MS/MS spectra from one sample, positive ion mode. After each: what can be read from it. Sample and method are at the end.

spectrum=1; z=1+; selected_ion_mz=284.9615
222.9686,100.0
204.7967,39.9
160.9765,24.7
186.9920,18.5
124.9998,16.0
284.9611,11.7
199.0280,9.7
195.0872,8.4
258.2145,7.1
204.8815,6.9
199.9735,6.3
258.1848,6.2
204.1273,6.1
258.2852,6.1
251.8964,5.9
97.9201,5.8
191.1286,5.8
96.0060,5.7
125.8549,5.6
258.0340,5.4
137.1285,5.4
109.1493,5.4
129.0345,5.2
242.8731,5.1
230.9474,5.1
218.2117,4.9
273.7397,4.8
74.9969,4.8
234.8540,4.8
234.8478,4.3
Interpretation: Tentatively Tris(2-chloroethyl) phosphate, O=P(OCCCl)(OCCCl)OCCCl (C6H12Cl3O4P, [M+H]+). Likely class: Organic phosphoric acids and derivatives. Estimated probability 0.61. Observed at 7.2 min.
Assigned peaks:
m/z 284.9611 C6H13Cl3O4P+ (precursor)
m/z 199.0280 C6H13ClO3P+ (loss of Cl2O)
Ranked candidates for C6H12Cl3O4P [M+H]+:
61% Tris(2-chloroethyl) phosphate, O=P(OCCCl)(OCCCl)OCCCl
39% not listed

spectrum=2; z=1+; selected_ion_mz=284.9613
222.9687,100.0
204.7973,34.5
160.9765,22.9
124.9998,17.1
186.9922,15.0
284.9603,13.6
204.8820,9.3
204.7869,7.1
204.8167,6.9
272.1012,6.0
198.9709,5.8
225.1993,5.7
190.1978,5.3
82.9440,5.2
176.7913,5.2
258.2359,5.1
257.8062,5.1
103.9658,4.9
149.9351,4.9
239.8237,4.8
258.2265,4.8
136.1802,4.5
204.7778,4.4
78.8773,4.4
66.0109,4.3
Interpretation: Tentatively Tris(2-chloroethyl) phosphate, O=P(OCCCl)(OCCCl)OCCCl or a related isomer (C6H12Cl3O4P, [M+H]+). Likely class: Organic phosphoric acids and derivatives. Estimated probability 0.59. Observed at 6.9 min.
Ranked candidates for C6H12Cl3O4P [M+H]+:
33% Tris(2-chloroethyl) phosphate, O=P(OCCCl)(OCCCl)OCCCl
4% 2-[bis(2-chloroethoxy)phosphoryl]ethyl hypochlorite, O=P(CCOCl)(OCCCl)OCCCl
63% not listed

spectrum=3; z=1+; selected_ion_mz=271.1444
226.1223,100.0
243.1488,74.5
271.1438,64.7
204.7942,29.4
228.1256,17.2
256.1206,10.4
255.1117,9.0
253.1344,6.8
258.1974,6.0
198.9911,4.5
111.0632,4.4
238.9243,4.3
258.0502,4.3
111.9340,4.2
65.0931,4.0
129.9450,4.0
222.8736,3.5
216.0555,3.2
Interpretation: Likely formula C16H18N2O2 ([M+H]+, ion C16H19N2O2+). Estimated probability 0.89. Observed at 8.1 min.
Assigned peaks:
m/z 271.1438 C16H19N2O2+ (precursor)
m/z 256.1206 C15H16N2O2+•
m/z 253.1344 C16H17N2O+ (loss of H2O)
m/z 243.1488 C15H19N2O+ (loss of CO)
m/z 226.1223 C15H16NO+ (loss of CH3NO)

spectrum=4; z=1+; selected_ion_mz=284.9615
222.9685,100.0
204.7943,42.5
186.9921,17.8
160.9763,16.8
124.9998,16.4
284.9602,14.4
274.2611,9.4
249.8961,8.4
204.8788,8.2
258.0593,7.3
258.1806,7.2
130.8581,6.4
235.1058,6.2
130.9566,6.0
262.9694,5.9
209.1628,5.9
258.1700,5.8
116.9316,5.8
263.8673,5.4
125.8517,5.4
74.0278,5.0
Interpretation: [M+H]+ of C6H12Cl3O4P, probably Tris(2-chloroethyl) phosphate, O=P(OCCCl)(OCCCl)OCCCl. A better scan would help confirm this. Estimated probability 0.80. Observed at 8.3 min.
Ranked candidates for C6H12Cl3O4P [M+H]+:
80% Tris(2-chloroethyl) phosphate, O=P(OCCCl)(OCCCl)OCCCl
20% not listed

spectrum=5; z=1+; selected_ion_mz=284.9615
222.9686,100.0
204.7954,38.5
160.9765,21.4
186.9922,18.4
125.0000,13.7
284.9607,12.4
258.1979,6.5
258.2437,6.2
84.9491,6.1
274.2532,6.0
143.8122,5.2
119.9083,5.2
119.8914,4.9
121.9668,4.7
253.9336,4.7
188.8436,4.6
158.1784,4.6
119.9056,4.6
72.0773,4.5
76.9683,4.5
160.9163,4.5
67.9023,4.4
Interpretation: Tentatively Tris(2-chloroethyl) phosphate, O=P(OCCCl)(OCCCl)OCCCl (C6H12Cl3O4P, [M+H]+). Likely class: Organic phosphoric acids and derivatives. A better scan would help confirm this. Estimated probability 0.66. Observed at 7.6 min.
Ranked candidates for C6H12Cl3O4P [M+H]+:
66% Tris(2-chloroethyl) phosphate, O=P(OCCCl)(OCCCl)OCCCl
34% not listed

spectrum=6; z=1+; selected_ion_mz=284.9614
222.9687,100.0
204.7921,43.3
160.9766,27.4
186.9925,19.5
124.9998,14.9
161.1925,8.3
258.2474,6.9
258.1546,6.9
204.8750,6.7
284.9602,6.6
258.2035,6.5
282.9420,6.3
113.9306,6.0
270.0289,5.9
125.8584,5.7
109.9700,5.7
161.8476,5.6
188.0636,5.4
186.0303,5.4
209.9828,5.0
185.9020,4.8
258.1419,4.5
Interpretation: [M+H]+ of C6H12Cl3O4P, probably Tris(2-chloroethyl) phosphate, O=P(OCCCl)(OCCCl)OCCCl. A better scan would help confirm this. Estimated probability 0.80. Observed at 7.7 min.
Ranked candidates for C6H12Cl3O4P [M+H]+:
80% Tris(2-chloroethyl) phosphate, O=P(OCCCl)(OCCCl)OCCCl
20% not listed

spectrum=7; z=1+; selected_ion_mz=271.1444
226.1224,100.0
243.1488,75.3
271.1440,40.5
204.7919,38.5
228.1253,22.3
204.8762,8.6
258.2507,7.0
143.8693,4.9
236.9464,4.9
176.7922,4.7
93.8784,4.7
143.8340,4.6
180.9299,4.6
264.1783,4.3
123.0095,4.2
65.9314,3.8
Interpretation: The ion is C16H19N2O2+. A better scan would help confirm this. Estimated probability 0.97. Observed at 8.2 min.
Assigned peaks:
m/z 271.1440 C16H19N2O2+ (precursor)
m/z 243.1488 C15H19N2O+ (loss of CO)
m/z 226.1224 C15H16NO+ (loss of CH3NO)

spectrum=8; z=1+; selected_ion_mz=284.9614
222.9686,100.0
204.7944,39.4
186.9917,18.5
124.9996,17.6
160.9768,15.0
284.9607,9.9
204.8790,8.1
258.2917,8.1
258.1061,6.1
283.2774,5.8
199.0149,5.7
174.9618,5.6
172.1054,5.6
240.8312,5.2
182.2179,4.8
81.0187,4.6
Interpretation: [M+H]+ of C6H12Cl3O4P, probably Tris(2-chloroethyl) phosphate, O=P(OCCCl)(OCCCl)OCCCl. Likely class: Organic phosphoric acids and derivatives. A better scan would help confirm this. Estimated probability 0.89. Observed at 7.9 min.
Ranked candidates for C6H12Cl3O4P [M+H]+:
89% Tris(2-chloroethyl) phosphate, O=P(OCCCl)(OCCCl)OCCCl
11% not listed

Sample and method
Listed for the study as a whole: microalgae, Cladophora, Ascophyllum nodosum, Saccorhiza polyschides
MS platform: LTQ Orbitrap
Material: microalgal culture extract
Extract: ethyl acetate
Strain: CCAP 7-2B
Project: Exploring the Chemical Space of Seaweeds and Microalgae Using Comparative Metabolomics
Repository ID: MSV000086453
